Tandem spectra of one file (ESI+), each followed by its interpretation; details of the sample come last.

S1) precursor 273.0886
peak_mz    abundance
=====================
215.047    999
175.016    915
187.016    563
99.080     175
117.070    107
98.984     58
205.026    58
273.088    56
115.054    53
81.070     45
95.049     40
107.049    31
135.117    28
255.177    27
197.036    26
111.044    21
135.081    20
Best ion formula, uncertain: C12H18O5P+. tR 7.2 min.
Annotated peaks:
  81.070 = C6H9+
  98.984 = H4O4P+
  99.080 = C6H11O+
  115.054 = C9H7+
  117.070 = C9H9+
  175.016 = C6H8O4P+ loss of C6H10O
  187.016 = C7H8O4P+ loss of C5H10O
  205.026 = C7H10O5P+ loss of C5H8
  215.047 = C9H12O4P+ loss of C3H6O
  273.088 = C12H18O5P+ (precursor)

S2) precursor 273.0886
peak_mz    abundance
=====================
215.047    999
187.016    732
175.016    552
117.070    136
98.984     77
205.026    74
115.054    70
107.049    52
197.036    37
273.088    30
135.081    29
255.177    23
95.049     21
Best ion formula, uncertain: C12H18O5P+. tR 7.3 min.
Annotated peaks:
  98.984 = H4O4P+
  107.049 = C7H7O+
  115.054 = C9H7+
  117.070 = C9H9+
  175.016 = C6H8O4P+ loss of C6H10O
  187.016 = C7H8O4P+ loss of C5H10O
  205.026 = C7H10O5P+ loss of C5H8
  215.047 = C9H12O4P+ loss of C3H6O
  273.088 = C12H18O5P+ (precursor)

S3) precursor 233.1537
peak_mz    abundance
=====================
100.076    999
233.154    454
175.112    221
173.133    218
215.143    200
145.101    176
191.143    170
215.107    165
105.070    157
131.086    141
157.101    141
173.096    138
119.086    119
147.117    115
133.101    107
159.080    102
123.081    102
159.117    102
Composition C15H21O2+; not identified further. tR 7.4 min.
Annotated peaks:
  105.070 = C8H9+
  119.086 = C9H11+
  123.081 = C8H11O+
  131.086 = C10H11+
  133.101 = C10H13+
  145.101 = C11H13+ loss of C4H8O2
  147.117 = C11H15+ loss of C4H6O2
  157.101 = C12H13+ loss of C3H8O2
  159.080 = C11H11O+ loss of C4H10O
  159.117 = C12H15+ loss of C3H6O2
  173.096 = C12H13O+ loss of C3H8O
  173.133 = C13H17+ loss of C2H4O2
  175.112 = C12H15O+ loss of C3H6O
  191.143 = C13H19O+ loss of C2H2O
  215.143 = C15H19O+ loss of H2O
  233.154 = C15H21O2+ (precursor)

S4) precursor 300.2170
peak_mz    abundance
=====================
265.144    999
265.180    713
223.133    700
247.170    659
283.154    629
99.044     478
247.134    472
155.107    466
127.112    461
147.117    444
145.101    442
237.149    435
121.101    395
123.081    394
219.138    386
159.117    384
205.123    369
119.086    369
Ion C16H30NO4+, likely [M+NH4]+ of C16H26O4; structure open. tR 7.4 min.
Annotated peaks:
  99.044 = C5H7O2+
  119.086 = C9H11+
  123.081 = C8H11O+
  127.112 = C8H15O+
  145.101 = C11H13+
  147.117 = C11H15+
  155.107 = C9H15O2+
  159.117 = C12H15+
  205.123 = C13H17O2+ loss of C3H13NO2
  219.138 = C14H19O2+ loss of C2H11NO2
  223.133 = C13H19O3+ loss of C3H11NO
  237.149 = C14H21O3+ loss of C2H9NO
  247.170 = C16H23O2+ loss of 2 H2O + NH3
  265.180 = C16H25O3+ loss of H2O + NH3

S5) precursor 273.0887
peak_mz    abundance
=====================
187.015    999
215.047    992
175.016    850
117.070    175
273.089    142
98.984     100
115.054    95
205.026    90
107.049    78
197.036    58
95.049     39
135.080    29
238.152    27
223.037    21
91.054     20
Best ion formula, uncertain: C12H18O5P+. tR 7.4 min.
Annotated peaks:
  98.984 = H4O4P+
  107.049 = C7H7O+
  115.054 = C9H7+
  117.070 = C9H9+
  175.016 = C6H8O4P+ loss of C6H10O
  187.015 = C7H8O4P+ loss of C5H10O
  197.036 = C9H10O3P+ loss of C3H8O2
  205.026 = C7H10O5P+ loss of C5H8
  215.047 = C9H12O4P+ loss of C3H6O
  273.089 = C12H18O5P+ (precursor)

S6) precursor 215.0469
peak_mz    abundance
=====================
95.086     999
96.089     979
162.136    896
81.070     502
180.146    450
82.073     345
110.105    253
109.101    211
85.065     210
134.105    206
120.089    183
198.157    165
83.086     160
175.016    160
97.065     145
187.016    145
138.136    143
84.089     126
Composition C9H12O4P+; not identified further. This scan alone may not settle the call. Some main peaks are unassigned, so the spectrum may be mixed. tR 7.4 min.

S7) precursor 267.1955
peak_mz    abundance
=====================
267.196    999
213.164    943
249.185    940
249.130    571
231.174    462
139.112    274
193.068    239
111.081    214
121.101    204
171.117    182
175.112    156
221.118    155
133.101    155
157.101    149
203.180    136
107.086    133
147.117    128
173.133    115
Ion C16H27O3+, likely [M+H]+ of C16H26O3; structure open. tR 7.6 min.
Annotated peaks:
  107.086 = C8H11+
  111.081 = C7H11O+
  133.101 = C10H13+
  139.112 = C9H15O+
  147.117 = C11H15+
  171.117 = C13H15+ loss of C3H12O3
  173.133 = C13H17+ loss of C3H10O3
  203.180 = C15H23+ loss of CH2O2 + H2O
  213.164 = C16H21+ loss of 3 H2O
  231.174 = C16H23O+ loss of 2 H2O
  249.185 = C16H25O2+ loss of H2O
  267.196 = C16H27O3+ (precursor)

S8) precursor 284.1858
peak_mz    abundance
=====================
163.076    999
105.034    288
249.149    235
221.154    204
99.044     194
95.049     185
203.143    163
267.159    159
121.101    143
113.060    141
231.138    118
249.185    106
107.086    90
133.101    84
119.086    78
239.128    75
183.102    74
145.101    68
Ion C15H26NO4+, likely [M+NH4]+ of C15H22O4; structure open. tR 7.6 min.
Annotated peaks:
  95.049 = C6H7O+
  99.044 = C5H7O2+
  105.034 = C7H5O+
  107.086 = C8H11+
  113.060 = C6H9O2+
  119.086 = C9H11+
  133.101 = C10H13+
  145.101 = C11H13+
  183.102 = C10H15O3+
  203.143 = C14H19O+ loss of CH7NO3
  221.154 = C14H21O2+ loss of CH5NO2
  231.138 = C15H19O2+ loss of 2 H2O + NH3
  239.128 = C13H19O4+ loss of C2H7N
  249.149 = C15H21O3+ loss of H2O + NH3
  267.159 = C15H23O4+ loss of NH3

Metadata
Source given for the study: environmental samples
MS platform: Q Exactive
Study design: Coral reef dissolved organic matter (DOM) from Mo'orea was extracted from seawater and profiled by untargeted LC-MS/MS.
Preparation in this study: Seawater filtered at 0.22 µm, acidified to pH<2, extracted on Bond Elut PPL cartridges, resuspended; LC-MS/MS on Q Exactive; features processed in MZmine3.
Material: seawater DOM (PPL extract)
Method: Q Exactive LC-MS/MS, PPL extract
Setting: coral reef, Mo'orea
Study: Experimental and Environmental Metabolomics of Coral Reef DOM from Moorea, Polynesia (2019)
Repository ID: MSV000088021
